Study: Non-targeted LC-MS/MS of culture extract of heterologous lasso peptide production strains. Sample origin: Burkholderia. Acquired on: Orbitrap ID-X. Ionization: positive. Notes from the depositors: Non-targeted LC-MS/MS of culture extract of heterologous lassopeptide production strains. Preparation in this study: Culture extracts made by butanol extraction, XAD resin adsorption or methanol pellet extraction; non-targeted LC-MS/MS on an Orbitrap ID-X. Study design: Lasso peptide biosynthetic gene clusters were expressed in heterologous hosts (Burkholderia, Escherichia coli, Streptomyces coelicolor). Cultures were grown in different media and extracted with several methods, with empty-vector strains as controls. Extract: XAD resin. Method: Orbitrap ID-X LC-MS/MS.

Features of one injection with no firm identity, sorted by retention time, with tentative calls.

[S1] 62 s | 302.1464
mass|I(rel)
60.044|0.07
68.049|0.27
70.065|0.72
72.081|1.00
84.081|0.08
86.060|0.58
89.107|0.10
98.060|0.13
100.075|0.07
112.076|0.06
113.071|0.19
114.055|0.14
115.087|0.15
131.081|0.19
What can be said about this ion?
Ranked ion formulas (unconfirmed): C11H20N5O5+ (93% of fragment height). Top candidate: [M+H]+ of C11H19N5O5. Under C11H20N5O5+: assigned ions: 131.081 C5H11N2O2+, 115.087 C5H11N2O+, 114.055 C5H8NO2+, 113.071 C5H9N2O+, 112.076 C6H10NO+, 100.075 C5H10NO+, 98.060 C5H8NO+, 89.107 C4H13N2+, 86.060 C4H8NO+, 84.081 C5H10N+, 72.081 C4H10N+, 70.065 C4H8N+, 68.049 C4H6N+, 60.044 C2H6NO+.

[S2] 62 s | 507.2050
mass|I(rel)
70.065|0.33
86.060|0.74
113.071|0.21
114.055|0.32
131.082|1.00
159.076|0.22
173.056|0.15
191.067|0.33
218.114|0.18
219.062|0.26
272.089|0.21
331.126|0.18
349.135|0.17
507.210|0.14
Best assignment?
Small ions: 173.056 C6H9N2O4+, 159.076 C6H11N2O3+, 131.082 C5H11N2O2+, 114.055 C5H8NO2+, 113.071 C5H9N2O+, 86.060 C4H8NO+, 70.065 C4H8N+.

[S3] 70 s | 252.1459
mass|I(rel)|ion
70.065|0.04|C4H8N+
81.045|0.19|C4H5N2+
86.060|0.04|C4H8NO+
110.071|0.05|C5H8N3+
122.071|1.00|C6H8N3+
123.079|0.06|
125.071|0.03|
139.098|0.06|C6H11N4+
165.114|0.04|C8H13N4+
167.093|0.10|C7H11N4O+
252.147|0.04|C11H18N5O2+ (precursor)
Annotation?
Tentative composition C11H18N5O2+.

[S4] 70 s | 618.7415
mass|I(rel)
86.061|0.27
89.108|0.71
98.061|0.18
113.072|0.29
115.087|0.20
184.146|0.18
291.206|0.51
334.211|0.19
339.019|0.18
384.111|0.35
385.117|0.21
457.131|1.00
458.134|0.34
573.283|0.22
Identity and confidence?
Small ions: 89.108 C4H13N2+, 86.061 C4H8NO+.

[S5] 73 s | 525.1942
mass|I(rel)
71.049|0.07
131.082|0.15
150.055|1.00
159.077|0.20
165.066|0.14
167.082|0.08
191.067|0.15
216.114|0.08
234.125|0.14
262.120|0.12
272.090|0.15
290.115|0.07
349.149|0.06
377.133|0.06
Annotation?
Small ions: 167.082 C8H11N2O2+, 159.077 C6H11N2O3+, 131.082 C5H11N2O2+, 71.049 C4H7O+.

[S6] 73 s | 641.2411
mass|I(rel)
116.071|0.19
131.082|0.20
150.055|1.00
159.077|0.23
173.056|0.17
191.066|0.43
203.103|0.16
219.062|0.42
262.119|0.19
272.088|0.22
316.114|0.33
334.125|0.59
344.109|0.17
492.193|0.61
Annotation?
Small ions: 173.056 C6H9N2O4+, 159.077 C6H11N2O3+, 131.082 C5H11N2O2+, 116.071 C5H10NO2+.

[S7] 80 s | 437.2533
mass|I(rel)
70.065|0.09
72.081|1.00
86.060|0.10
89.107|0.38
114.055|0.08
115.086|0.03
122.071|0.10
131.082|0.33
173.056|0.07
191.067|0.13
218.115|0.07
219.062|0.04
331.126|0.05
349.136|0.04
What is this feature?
Small ions: 173.056 C6H9N2O4+, 131.082 C5H11N2O2+, 122.071 C6H8N3+, 114.055 C5H8NO2+, 89.107 C4H13N2+, 86.060 C4H8NO+, 72.081 C4H10N+, 70.065 C4H8N+.

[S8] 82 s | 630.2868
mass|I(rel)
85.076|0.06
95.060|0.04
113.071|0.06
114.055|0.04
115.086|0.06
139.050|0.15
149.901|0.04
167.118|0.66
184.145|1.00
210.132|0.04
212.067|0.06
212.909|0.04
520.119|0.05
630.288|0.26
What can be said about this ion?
Small ions: 167.118 C9H15N2O+, 139.050 C6H7N2O2+, 115.086 C5H11N2O+, 113.071 C5H9N2O+, 85.076 C4H9N2+.

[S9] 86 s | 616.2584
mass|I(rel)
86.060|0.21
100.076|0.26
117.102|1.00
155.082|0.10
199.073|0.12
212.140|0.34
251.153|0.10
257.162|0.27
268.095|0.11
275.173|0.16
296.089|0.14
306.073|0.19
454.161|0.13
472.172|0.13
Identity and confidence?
Small ions: 155.082 C7H11N2O2+, 117.102 C5H13N2O+, 100.076 C5H10NO+, 86.060 C4H8NO+.

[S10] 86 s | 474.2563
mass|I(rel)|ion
70.065|0.90|C4H8N+
72.081|0.51|C4H10N+
84.045|0.16|C4H6NO+
86.097|0.97|C5H12N+
133.062|0.31|C4H9N2O3+
169.135|0.98|
185.166|1.00|
197.130|0.30|
209.058|0.15|C12H7N3O+•
213.162|0.48|
226.085|0.31|
227.068|0.71|C12H9N3O2+•
244.095|0.93|C12H12N4O2+•
262.106|0.19|
Annotation?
Likely formula C20H35N5O8 ([M+H]+, ion C20H36N5O8+).

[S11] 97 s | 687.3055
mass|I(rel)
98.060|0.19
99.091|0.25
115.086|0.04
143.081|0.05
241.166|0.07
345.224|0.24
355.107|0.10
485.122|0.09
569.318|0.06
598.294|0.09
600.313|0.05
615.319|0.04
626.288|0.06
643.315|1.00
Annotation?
Neutral losses: CO2 to 643.315. Small ions: 99.091 C5H11N2+, 98.060 C5H8NO+.

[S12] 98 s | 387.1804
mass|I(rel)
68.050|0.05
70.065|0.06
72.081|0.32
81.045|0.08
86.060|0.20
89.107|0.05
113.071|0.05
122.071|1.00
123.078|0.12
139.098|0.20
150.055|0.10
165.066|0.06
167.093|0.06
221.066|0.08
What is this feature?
Small ions: 167.093 C7H11N4O+, 139.098 C6H11N4+, 122.071 C6H8N3+, 86.060 C4H8NO+, 81.045 C4H5N2+, 72.081 C4H10N+, 70.065 C4H8N+.

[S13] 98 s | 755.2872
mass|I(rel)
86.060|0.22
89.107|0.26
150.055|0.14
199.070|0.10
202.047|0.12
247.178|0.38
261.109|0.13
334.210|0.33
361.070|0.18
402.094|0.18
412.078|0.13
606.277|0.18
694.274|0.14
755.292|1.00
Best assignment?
Small ions: 89.107 C4H13N2+, 86.060 C4H8NO+.

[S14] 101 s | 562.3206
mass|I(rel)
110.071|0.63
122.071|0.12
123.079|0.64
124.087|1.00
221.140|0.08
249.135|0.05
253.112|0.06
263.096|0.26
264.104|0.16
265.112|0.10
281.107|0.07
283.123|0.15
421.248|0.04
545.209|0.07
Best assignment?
Small ions: 124.087 C6H10N3+, 122.071 C6H8N3+, 110.071 C5H8N3+.

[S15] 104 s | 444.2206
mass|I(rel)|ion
70.065|1.00|C4H8N+
112.087|0.28|C5H10N3+
115.087|0.32|C5H11N2O+
116.071|0.42|C5H10NO2+
127.050|0.35|C5H7N2O2+
173.056|0.19|C6H9N2O4+
175.119|0.27|C6H15N4O2+
255.109|0.17|C10H15N4O4+
255.146|0.26|C11H19N4O3+
272.172|0.58|C11H22N5O3+
312.131|0.13|C12H18N5O5+
329.157|0.26|C12H21N6O5+
347.168|0.22|C12H23N6O6+
444.221|0.54|C17H30N7O7+ (precursor)
Annotation?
Tentative composition C17H30N7O7+.

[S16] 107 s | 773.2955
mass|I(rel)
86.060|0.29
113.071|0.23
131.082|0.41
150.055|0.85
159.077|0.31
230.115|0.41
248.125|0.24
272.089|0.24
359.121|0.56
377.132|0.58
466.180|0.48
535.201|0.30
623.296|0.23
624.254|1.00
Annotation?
Small ions: 159.077 C6H11N2O3+, 131.082 C5H11N2O2+, 113.071 C5H9N2O+, 86.060 C4H8NO+.

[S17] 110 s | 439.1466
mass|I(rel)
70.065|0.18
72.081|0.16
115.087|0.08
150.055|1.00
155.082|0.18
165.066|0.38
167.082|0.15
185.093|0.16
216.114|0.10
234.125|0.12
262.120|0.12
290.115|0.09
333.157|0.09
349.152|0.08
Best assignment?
Small ions: 167.082 C8H11N2O2+, 155.082 C7H11N2O2+, 115.087 C5H11N2O+, 72.081 C4H10N+, 70.065 C4H8N+.

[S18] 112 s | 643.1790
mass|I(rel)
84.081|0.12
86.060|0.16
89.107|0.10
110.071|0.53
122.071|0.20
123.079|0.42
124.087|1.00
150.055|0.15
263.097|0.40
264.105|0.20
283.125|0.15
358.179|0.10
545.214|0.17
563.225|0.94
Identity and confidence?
Small ions: 124.087 C6H10N3+, 122.071 C6H8N3+, 110.071 C5H8N3+, 89.107 C4H13N2+, 86.060 C4H8NO+, 84.081 C5H10N+.

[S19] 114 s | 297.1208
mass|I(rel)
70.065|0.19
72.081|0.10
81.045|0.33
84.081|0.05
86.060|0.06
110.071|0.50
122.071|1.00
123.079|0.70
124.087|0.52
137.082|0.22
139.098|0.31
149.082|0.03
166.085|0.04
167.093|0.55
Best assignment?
Small ions: 167.093 C7H11N4O+, 139.098 C6H11N4+, 137.082 C6H9N4+, 124.087 C6H10N3+, 122.071 C6H8N3+, 110.071 C5H8N3+, 86.060 C4H8NO+, 84.081 C5H10N+, 81.045 C4H5N2+, 72.081 C4H10N+, 70.065 C4H8N+. Ranked ion formulas (unconfirmed): C12H17N4O5+ (98% of fragment height).

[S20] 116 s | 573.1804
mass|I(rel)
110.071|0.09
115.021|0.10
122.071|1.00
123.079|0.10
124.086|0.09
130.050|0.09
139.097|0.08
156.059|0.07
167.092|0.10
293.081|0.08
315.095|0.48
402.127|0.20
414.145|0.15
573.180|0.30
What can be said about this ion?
Small ions: 167.092 C7H11N4O+, 139.097 C6H11N4+, 130.050 C5H8NO3+, 124.086 C6H10N3+, 122.071 C6H8N3+, 110.071 C5H8N3+.

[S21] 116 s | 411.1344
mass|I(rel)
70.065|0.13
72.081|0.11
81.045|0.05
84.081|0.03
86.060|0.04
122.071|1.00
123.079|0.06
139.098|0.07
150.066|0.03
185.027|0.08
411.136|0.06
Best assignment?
Small ions: 139.098 C6H11N4+, 122.071 C6H8N3+, 72.081 C4H10N+, 70.065 C4H8N+. Ranked ion formulas (unconfirmed): C17H23N4O6S+ (97% of fragment height).

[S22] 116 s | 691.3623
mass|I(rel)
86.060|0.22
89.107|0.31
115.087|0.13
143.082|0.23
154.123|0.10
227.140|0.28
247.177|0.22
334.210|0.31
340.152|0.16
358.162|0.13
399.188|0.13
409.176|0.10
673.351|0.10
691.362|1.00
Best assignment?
Neutral losses: H2O to 673.351. Small ions: 154.123 C9H16NO+, 143.082 C6H11N2O2+, 115.087 C5H11N2O+, 89.107 C4H13N2+, 86.060 C4H8NO+.

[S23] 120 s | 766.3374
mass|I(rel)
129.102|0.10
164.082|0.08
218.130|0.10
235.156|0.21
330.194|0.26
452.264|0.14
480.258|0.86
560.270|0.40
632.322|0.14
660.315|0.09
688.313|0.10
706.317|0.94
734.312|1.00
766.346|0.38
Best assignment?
Small ions: 129.102 C6H13N2O+.

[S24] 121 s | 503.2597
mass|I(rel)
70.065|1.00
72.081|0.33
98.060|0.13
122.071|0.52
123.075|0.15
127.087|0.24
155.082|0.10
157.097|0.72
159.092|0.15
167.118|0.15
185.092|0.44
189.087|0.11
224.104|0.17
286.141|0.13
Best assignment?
Small ions: 167.118 C9H15N2O+, 159.092 C10H11N2+, 157.097 C7H13N2O2+, 155.082 C7H11N2O2+, 127.087 C6H11N2O+, 122.071 C6H8N3+, 98.060 C5H8NO+, 72.081 C4H10N+, 70.065 C4H8N+.

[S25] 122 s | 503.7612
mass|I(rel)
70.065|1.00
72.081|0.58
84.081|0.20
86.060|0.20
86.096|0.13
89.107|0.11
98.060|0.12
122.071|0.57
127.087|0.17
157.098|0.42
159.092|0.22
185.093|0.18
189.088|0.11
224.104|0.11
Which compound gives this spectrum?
Small ions: 159.092 C10H11N2+, 157.098 C7H13N2O2+, 127.087 C6H11N2O+, 122.071 C6H8N3+, 98.060 C5H8NO+, 89.107 C4H13N2+, 86.096 C5H12N+, 86.060 C4H8NO+, 84.081 C5H10N+, 72.081 C4H10N+, 70.065 C4H8N+.

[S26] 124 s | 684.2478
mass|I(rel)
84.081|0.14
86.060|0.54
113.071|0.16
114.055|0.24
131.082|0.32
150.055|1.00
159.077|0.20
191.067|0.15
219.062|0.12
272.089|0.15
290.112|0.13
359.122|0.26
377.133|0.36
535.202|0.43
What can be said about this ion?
Small ions: 159.077 C6H11N2O3+, 131.082 C5H11N2O2+, 114.055 C5H8NO2+, 113.071 C5H9N2O+, 86.060 C4H8NO+, 84.081 C5H10N+. Ranked ion formulas (unconfirmed): C26H42N3O18+ (92% of fragment height).

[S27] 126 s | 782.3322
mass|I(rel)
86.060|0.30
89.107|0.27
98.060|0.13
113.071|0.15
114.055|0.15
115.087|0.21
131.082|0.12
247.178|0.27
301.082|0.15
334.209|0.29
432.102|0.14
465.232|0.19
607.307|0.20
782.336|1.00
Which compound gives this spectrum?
Small ions: 131.082 C5H11N2O2+, 115.087 C5H11N2O+, 114.055 C5H8NO2+, 113.071 C5H9N2O+, 98.060 C5H8NO+, 89.107 C4H13N2+, 86.060 C4H8NO+.

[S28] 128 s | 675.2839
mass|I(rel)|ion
86.060|0.07|C4H8NO+
116.070|0.06|C5H10NO2+
157.097|0.12|C7H13N2O2+
185.092|0.24|C8H13N2O3+
199.072|0.05|
227.066|0.08|C9H11N2O5+
235.093|0.20|C8H15N2O6+
245.076|0.11|C9H13N2O6+
251.136|0.06|
314.135|0.05|C13H20N3O6+
332.145|1.00|C13H22N3O7+
348.190|0.29|
349.193|0.36|
350.195|0.23|
What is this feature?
Likely formula C27H42N6O14 ([M+H]+, ion C27H43N6O14+). Likely class: Polypeptides. A better scan would help confirm this.

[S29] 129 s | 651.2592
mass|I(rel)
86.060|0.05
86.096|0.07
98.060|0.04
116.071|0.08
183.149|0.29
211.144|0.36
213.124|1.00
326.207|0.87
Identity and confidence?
Small ions: 116.071 C5H10NO2+, 86.096 C5H12N+. Ranked ion formulas (unconfirmed): C31H43N2O11S+ (100% of fragment height).
